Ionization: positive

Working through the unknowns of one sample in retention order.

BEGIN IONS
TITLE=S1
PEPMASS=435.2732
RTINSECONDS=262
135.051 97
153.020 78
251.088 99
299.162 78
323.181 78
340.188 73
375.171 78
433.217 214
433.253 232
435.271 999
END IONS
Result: Best ion formula, uncertain: C23H40NaO6+. This scan alone may not settle the call.

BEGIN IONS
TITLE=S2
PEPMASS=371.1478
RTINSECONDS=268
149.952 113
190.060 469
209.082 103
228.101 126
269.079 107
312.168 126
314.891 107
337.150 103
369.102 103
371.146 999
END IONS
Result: Best ion formula, uncertain: C19H24NaO6+. This scan alone may not settle the call.

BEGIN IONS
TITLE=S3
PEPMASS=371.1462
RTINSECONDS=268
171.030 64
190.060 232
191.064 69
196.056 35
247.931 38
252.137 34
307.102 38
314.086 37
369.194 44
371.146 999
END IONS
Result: Best ion formula, uncertain: C19H24NaO6+. This scan alone may not settle the call.

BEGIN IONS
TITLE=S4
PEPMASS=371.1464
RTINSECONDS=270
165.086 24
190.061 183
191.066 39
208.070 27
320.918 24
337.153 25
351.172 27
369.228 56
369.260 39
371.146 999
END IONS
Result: Best ion formula, uncertain: C19H24NaO6+.

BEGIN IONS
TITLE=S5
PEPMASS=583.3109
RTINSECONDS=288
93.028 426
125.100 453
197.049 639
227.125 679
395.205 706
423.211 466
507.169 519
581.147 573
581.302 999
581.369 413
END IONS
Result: Best ion formula, uncertain: C28H48NaO11+. This ion alone may not settle the call.

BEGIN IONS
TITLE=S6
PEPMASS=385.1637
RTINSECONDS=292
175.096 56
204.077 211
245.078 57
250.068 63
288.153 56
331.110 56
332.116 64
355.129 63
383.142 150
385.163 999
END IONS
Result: Best ion formula, uncertain: C20H26NaO6+. This scan alone may not settle the call.

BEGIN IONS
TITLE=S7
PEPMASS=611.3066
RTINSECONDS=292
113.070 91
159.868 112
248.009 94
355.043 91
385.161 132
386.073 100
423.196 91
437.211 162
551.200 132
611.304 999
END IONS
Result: Best ion formula, uncertain: C29H48NaO12+. This scan alone may not settle the call.

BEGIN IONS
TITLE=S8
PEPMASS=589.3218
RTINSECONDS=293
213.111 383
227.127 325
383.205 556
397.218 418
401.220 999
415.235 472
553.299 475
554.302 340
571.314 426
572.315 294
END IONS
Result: The ion is C29H49O12+. This scan alone may not settle the call.

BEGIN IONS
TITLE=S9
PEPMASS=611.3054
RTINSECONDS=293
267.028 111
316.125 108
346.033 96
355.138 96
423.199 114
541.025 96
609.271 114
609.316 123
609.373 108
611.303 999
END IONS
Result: Best ion formula, uncertain: C29H48NaO12+. This scan alone may not settle the call.

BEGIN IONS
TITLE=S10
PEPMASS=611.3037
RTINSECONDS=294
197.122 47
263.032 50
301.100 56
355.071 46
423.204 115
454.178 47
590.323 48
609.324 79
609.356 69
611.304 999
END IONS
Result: Best ion formula, uncertain: C29H48NaO12+. This scan alone may not settle the call.

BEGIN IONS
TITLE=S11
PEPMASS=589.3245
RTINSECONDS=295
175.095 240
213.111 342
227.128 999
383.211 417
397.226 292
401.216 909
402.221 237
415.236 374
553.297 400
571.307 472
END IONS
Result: Best ion formula, uncertain: C29H49O12+. This scan alone may not settle the call.

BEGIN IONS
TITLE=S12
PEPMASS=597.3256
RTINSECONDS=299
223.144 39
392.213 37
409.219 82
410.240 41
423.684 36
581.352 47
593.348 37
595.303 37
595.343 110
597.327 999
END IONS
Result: The ion is C29H50NaO11+. This scan alone may not settle the call.

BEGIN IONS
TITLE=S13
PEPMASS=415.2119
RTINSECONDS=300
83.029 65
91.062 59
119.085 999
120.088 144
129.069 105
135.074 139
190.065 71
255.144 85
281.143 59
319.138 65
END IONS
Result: Ion C24H31O6+, likely [M+H]+ of C24H30O6; structure open. Estimated probability 0.79.

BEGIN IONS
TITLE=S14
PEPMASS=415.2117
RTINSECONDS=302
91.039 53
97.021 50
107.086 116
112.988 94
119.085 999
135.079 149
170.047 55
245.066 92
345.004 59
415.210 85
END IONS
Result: The ion is C24H31O6+. This scan alone may not settle the call. Estimated probability 0.94.

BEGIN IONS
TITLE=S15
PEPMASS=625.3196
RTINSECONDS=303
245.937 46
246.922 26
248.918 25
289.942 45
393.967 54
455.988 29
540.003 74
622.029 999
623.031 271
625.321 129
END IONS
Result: Best ion formula, uncertain: C30H50NaO12+. This ion alone may not settle the call. Some main peaks are unassigned, so the spectrum may be mixed.

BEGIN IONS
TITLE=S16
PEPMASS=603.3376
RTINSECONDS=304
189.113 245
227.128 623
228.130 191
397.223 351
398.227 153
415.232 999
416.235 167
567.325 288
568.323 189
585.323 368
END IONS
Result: Best ion formula, uncertain: C30H51O12+. This ion alone may not settle the call. Estimated probability 0.89.

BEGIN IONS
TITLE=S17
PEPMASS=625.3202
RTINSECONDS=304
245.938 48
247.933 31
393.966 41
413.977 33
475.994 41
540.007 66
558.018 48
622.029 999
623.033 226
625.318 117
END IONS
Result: Best ion formula, uncertain: C30H50NaO12+. This ion alone may not settle the call. Some main peaks are unassigned, so the spectrum may be mixed.

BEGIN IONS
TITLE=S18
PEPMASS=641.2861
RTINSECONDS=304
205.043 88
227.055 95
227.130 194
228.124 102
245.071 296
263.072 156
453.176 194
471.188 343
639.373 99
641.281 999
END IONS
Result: Ranked ion formulas (unconfirmed): C37H41N2O8+, score 0.11.

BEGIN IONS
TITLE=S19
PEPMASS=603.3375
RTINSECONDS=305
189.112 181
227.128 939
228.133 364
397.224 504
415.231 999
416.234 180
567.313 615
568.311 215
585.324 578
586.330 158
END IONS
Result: Best ion formula, uncertain: C30H51O12+. This ion alone may not settle the call. Estimated probability 0.86.

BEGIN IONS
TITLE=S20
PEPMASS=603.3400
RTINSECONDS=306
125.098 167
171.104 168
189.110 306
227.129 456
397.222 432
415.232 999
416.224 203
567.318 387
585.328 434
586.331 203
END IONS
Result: Best ion formula, uncertain: C30H51O12+. This ion alone may not settle the call. Estimated probability 0.58.

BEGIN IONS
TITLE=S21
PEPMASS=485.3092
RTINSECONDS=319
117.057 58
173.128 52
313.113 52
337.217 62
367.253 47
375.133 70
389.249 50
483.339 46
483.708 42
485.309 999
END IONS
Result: The ion is C24H46NaO8+. This ion alone may not settle the call.

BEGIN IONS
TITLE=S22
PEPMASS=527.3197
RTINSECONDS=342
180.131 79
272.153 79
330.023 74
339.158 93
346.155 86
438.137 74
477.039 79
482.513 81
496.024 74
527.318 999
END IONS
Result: Best ion formula, uncertain: C26H48NaO9+. This ion alone may not settle the call.

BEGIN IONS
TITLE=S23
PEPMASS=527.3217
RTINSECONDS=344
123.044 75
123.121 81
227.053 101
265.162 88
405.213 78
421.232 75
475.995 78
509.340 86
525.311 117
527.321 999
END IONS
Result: Best ion formula, uncertain: C26H48NaO9+. This ion alone may not settle the call.

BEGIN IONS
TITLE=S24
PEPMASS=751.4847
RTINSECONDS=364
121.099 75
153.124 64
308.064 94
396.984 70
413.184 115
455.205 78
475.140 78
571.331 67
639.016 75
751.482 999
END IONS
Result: Best ion formula, uncertain: C36H72NaO14+. This scan alone may not settle the call.

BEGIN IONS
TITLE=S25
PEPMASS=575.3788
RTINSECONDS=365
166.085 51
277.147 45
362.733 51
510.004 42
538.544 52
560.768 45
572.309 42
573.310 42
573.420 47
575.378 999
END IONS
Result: Best ion formula, uncertain: C28H56NaO10+. This scan alone may not settle the call.

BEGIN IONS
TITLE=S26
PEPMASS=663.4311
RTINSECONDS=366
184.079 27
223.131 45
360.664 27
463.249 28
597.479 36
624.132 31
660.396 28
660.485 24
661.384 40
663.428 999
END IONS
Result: Best ion formula, uncertain: C32H64NaO12+. This ion alone may not settle the call.

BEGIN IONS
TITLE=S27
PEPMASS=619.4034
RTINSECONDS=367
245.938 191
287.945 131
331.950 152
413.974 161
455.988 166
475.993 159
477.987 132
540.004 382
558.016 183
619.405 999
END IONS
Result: The ion is C30H60NaO11+. This scan alone may not settle the call. Some main peaks are unassigned, so the spectrum may be mixed.

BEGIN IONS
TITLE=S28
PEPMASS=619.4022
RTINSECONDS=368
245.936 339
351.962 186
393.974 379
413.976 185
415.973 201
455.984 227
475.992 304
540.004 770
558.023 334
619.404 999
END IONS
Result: Best ion formula, uncertain: C30H60NaO11+. This scan alone may not settle the call. Some main peaks are unassigned, so the spectrum may be mixed.

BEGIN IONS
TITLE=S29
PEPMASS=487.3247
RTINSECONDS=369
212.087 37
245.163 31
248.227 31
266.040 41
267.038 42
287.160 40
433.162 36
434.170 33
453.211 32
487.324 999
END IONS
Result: Best ion formula, uncertain: C24H48NaO8+. This ion alone may not settle the call.

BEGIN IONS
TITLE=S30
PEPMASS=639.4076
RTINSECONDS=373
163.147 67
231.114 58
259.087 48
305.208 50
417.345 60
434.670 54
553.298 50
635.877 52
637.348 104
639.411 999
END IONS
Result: Best ion formula, uncertain: C33H60NaO10+. This scan alone may not settle the call.

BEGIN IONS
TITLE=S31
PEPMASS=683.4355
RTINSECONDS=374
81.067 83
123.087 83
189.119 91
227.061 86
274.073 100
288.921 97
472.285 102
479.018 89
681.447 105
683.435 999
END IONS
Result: Best ion formula, uncertain: C37H63O11+. This scan alone may not settle the call.

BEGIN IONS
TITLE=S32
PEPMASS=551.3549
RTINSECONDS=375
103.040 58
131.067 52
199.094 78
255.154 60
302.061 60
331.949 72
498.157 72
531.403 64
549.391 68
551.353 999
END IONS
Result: Best ion formula, uncertain: C29H52NaO8+. This ion alone may not settle the call.

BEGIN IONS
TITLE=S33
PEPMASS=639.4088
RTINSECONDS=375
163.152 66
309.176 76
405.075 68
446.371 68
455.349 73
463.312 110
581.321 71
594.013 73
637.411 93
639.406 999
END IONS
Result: Best ion formula, uncertain: C35H59O10+. This scan alone may not settle the call.

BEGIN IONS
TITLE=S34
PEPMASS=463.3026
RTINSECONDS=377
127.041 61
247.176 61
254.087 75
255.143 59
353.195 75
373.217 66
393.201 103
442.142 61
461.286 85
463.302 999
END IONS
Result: Best ion formula, uncertain: C25H44NaO6+. This ion alone may not settle the call.
